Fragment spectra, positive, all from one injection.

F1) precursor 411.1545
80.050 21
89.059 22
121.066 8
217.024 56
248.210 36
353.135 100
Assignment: Fragments with one fitting formula: 89.059 C4H9O2+, 80.050 C5H6N+. Possible markers: 89.059 (polyethylene glycol unit). RT 14.0 min.

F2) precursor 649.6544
100.111 9 C6H14N+
338.343 1
353.131 2
366.373 21 C24H48NO+
383.396 42 C24H51N2O+
395.189 1
409.255 1
455.244 2
632.487 3
649.654 100 C42H85N2O2+ precursor
Assignment: [M+H]+ of C42H84N2O2; a weak lead is N-[6-(octadecanoylamino)hexyl]octadecanamide, CCCCCCCCCCCCCCCCCC(=O)NCCCCCCNC(=O)CCCCCCCCCCCCCCCCC or something close to it. Class: Fatty Acyls. RT 13.4 min.
Chance of each structure for C42H84N2O2 [M+H]+: N-[6-(octadecanoylamino)hexyl]octadecanamide, CCCCCCCCCCCCCCCCCC(=O)NCCCCCCNC(=O)CCCCCCCCCCCCCCCCC (36%) | something else (64%)

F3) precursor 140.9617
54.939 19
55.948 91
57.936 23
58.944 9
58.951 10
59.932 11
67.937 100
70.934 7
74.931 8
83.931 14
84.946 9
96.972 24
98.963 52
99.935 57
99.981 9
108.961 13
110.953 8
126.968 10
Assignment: Reads as inorganic or metal-containing ion. RT 14.2 min.

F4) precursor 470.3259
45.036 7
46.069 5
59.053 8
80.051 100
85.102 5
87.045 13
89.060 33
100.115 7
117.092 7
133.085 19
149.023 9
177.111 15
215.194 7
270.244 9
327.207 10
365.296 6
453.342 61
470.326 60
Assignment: Fragments with one fitting formula: 89.060 C4H9O2+, 87.045 C4H7O2+, 85.102 C6H13+, 80.051 C5H6N+. Possible markers: 89.060 (polyethylene glycol unit). RT 13.7 min.

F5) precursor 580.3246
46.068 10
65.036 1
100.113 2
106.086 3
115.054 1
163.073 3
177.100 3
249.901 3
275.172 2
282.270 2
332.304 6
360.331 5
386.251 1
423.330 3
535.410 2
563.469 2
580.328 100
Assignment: Fragments with one fitting formula: 106.086 C4H12NO2+, 100.113 C6H14N+. RT 13.5 min.

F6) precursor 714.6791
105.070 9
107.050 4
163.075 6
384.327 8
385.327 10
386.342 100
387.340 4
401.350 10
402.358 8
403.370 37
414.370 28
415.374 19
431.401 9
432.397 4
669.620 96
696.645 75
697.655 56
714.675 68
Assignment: Precursor loses NH3 to 697.655, C2H7N to 669.620. Fragments with one fitting formula: 105.070 C8H9+. RT 13.7 min.

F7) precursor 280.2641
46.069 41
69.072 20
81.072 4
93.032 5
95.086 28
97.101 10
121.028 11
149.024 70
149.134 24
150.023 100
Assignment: Tentative composition C18H34NO+. May be an in-source fragment. Some main peaks are unassigned, so the spectrum may be mixed. RT 13.4 min.

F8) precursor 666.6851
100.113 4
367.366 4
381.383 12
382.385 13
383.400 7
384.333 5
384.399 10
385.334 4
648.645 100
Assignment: Tentative composition C42H88N3O2+. This ion alone may not settle the call. Some main peaks are unassigned, so the spectrum may be mixed. RT 13.4 min.

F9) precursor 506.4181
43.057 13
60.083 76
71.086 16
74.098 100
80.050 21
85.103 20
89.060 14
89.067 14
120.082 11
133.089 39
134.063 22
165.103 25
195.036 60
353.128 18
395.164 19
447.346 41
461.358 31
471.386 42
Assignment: Precursor loses C2H7N to 461.358, C3H9N to 447.346. Fragments with one fitting formula: 89.060 C4H9O2+, 80.050 C5H6N+, 71.086 C5H11+. RT 13.4 min.

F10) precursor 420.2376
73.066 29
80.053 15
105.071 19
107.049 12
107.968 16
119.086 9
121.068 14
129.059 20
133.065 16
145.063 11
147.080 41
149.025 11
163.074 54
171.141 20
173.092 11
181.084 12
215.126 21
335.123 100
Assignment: Fragments with one fitting formula: 119.086 C9H11+, 105.071 C8H9+, 73.066 C4H9O+. RT 13.3 min.

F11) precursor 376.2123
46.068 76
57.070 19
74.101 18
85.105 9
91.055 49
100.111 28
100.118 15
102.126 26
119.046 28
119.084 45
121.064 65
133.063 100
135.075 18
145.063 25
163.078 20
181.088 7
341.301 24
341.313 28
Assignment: Fragments with one fitting formula: 100.111 C6H14N+, 91.055 C7H7+, 57.070 C4H9+. Possible markers: 91.055 (benzyl or tropylium). RT 13.4 min.

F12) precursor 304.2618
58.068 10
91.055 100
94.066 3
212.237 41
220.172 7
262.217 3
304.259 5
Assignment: Candidate ion formulas, none certain: C20H34NO+ (score 0.86, explains 76%). The first would be C20H33NO as [M+H]+. Under C20H34NO+: assigned ions: 220.172 C14H22NO+, 212.237 C14H30N+, 91.055 C7H7+. RT 13.5 min.

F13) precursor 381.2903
94.067 64 C6H8N+
136.113 29 C9H14N+
186.132 12
213.101 66 C13H13N2O+
255.147 86 C16H19N2O+
297.198 100 C19H25N2O+
339.245 85 C22H31N2O+
381.286 60 C25H37N2O+ precursor
Assignment: [M+H]+ of C25H36N2O; a weak lead is 1,3-bis[2,6-di(propan-2-yl)phenyl]urea, CC(C)c1cccc(C(C)C)c1NC(=O)Nc1c(C(C)C)cccc1C(C)C or something close to it. Class: Benzene and substituted derivatives. RT 13.3 min.
Chance of each structure for C25H36N2O [M+H]+: 1,3-bis[2,6-di(propan-2-yl)phenyl]urea, CC(C)c1cccc(C(C)C)c1NC(=O)Nc1c(C(C)C)cccc1C(C)C (37%) | something else (63%)

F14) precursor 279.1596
65.039 6 C5H5+
93.035 8
121.027 12 C7H5O2+
149.022 100 C8H5O3+
201.052 13
Assignment: Likely Dibutyl phthalate, CCCCOC(=O)c1ccccc1C(=O)OCCCC or a close isomer (C16H22O4, [M+H]+). RT 13.3 min.
Chance of each structure for C16H22O4 [M+H]+: Dibutyl phthalate, CCCCOC(=O)c1ccccc1C(=O)OCCCC (78%) | Diisobutyl phthalate, CC(C)COC(=O)c1ccccc1C(=O)OCC(C)C (6%) | something else (16%)

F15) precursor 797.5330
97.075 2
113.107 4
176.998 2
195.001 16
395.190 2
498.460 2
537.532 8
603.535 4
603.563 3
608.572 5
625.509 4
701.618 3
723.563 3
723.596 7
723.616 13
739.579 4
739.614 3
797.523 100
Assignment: Fragments with one fitting formula: 113.107 C6H13N2+. RT 13.8 min.

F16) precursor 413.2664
59.048 1
82.944 2
100.113 2
189.028 4
301.141 28 C16H22NaO4+
353.132 3
413.268 100 C24H38NaO4+ precursor
Assignment: [M+Na]+ of C24H38O4; a weak lead is Dioctyl Phthalate, CCCCCCCCOC(=O)c1ccccc1C(=O)OCCCCCCCC or something close to it. Class: Benzene and substituted derivatives. RT 14.0 min.
Chance of each structure for C24H38O4 [M+Na]+: Dioctyl Phthalate, CCCCCCCCOC(=O)c1ccccc1C(=O)OCCCCCCCC (53%) | Diisooctyl phthalate, CC(C)CCCCCOC(=O)c1ccccc1C(=O)OCCCCCC(C)C (5%) | something else (42%)

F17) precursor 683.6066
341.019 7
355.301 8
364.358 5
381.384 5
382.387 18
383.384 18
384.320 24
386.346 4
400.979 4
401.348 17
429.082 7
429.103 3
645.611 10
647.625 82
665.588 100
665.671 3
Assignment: Tentative composition C44H79N2O3+. This ion alone may not settle the call. RT 13.3 min.

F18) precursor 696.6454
262.251 10 C18H32N+
263.231 4
280.264 16 C18H34NO+
298.275 8 C18H36NO2+
338.341 4 C22H44NO+
355.375 11
364.362 5
381.385 8
557.248 5
619.612 42
637.617 36 C41H81O4+
642.625 7 C43H80NO2+
647.666 6
651.665 6
660.629 20 C43H82NO3+
678.638 98 C43H84NO4+
679.638 9
696.644 100 C43H86NO5+ precursor
Assignment: Likely the lipid Cer 43:1;O4 (C43H85NO5, [M+H]+). RT 13.3 min.

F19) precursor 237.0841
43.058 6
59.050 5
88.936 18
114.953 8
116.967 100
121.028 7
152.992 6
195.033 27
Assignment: Reads as calcium adduct ion (CaC8H21O3S+). RT 13.3 min.

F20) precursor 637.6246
100.113 14 C6H14N+
334.241 13
355.366 27 C22H47N2O+
381.383 57 C24H49N2O+
602.466 6
602.488 9
619.611 100 C40H79N2O2+
619.643 9
620.482 9
Assignment: C40H81N2O3+; most likely C40H80N2O3 as [M+H]+. No structure assigned. Class: Fatty Acyls. RT 13.3 min.
Chance of each structure for C40H80N2O3 [M+H]+: CCCCCCCCCCCCCCCC(=O)NCCCCCCNC(=O)CCCCCCCCCCC(O)CCCCCC (in silico) (6%) | CCCCCCCCCCCCCCCC(=O)NCCCCCCNC(=O)CC(O)CCCCCCCCCCCCCCC (in silico) (4%) | something else (90%)

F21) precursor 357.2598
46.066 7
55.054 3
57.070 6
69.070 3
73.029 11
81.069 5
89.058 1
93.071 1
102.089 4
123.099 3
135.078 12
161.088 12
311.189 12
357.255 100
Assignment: Fragments with one fitting formula: 93.071 C7H9+, 73.029 C3H5O2+, 69.070 C5H9+, 57.070 C4H9+, 55.054 C4H7+, 46.066 C2H8N+. RT 13.4 min.

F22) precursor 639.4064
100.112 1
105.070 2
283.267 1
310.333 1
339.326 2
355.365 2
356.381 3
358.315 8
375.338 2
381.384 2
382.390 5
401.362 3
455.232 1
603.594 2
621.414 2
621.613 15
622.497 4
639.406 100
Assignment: Fragments with one fitting formula: 105.070 C8H9+, 100.112 C6H14N+. RT 13.9 min.

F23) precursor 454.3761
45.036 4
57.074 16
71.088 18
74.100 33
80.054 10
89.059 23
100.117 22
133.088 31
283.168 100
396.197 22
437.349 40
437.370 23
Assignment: Precursor loses NH3 to 437.349. Fragments with one fitting formula: 89.059 C4H9O2+. Possible markers: 89.059 (polyethylene glycol unit). RT 13.3 min.

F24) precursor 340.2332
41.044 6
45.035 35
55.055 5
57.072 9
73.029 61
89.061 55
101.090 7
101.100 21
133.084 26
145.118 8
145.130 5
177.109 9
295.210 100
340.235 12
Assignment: Fragments with one fitting formula: 89.061 C4H9O2+, 73.029 C3H5O2+, 55.055 C4H7+. Possible markers: 89.061 (polyethylene glycol unit). Candidate ion formulas, none certain: C15H34NO7+ (score 0.26, explains 45%). RT 13.3 min.

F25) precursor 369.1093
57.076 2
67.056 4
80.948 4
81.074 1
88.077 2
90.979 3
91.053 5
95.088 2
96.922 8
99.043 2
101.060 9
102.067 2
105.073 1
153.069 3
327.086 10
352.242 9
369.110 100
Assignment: Fragments with one fitting formula: 88.077 C4H10NO+, 67.056 C5H7+. RT 14.1 min.

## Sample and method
Source given for the study: unidentified soil organisms
Instrument: TripleTOF 5600
Sample: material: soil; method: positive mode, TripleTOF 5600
Study: Nitrogen deposition soil samples
